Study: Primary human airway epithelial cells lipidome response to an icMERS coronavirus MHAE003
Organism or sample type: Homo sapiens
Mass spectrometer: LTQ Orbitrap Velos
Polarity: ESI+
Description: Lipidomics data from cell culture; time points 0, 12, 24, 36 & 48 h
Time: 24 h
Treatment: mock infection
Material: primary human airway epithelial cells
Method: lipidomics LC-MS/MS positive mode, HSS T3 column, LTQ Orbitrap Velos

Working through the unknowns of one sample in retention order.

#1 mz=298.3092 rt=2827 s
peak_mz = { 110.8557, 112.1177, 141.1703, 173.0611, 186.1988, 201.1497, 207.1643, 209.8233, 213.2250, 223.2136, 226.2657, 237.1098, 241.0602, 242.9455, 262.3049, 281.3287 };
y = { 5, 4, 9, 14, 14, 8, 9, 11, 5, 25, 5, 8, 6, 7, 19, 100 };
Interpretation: Ion formula probably C19H40NO+. Much of the strong signal is not assigned to this ion.

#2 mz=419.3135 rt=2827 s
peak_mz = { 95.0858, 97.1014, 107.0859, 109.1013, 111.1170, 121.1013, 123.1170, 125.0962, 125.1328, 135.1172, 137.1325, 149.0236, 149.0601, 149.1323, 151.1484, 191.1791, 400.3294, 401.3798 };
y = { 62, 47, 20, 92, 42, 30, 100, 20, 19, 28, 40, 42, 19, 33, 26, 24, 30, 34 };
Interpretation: Ranked ion formulas (unconfirmed): C26H43O4+ (87% of fragment height). Assuming C26H43O4+: main product ions: 191.1791 C14H23+, 151.1484 C11H19+, 149.1323 C11H17+, 149.0601 C9H9O2+, 149.0236 C8H5O3+, 137.1325 C10H17+, 135.1172 C10H15+, 125.1328 C9H17+, 125.0962 C8H13O+, 123.1170 C9H15+, 121.1013 C9H13+, 111.1170 C8H15+, 109.1013 C8H13+, 107.0859 C8H11+, 97.1014 C7H13+, 95.0858 C7H11+.

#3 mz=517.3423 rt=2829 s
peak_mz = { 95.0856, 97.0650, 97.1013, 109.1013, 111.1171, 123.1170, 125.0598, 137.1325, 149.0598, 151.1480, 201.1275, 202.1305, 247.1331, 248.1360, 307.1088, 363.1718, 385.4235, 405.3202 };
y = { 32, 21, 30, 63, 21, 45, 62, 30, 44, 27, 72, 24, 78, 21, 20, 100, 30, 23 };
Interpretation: Fragments with one fitting formula: 151.1480 C11H19+, 137.1325 C10H17+, 123.1170 C9H15+, 111.1171 C8H15+, 109.1013 C8H13+, 97.1013 C7H13+, 95.0856 C7H11+. Ranked ion formulas (unconfirmed): C33H45N2O3+ (88% of fragment height).
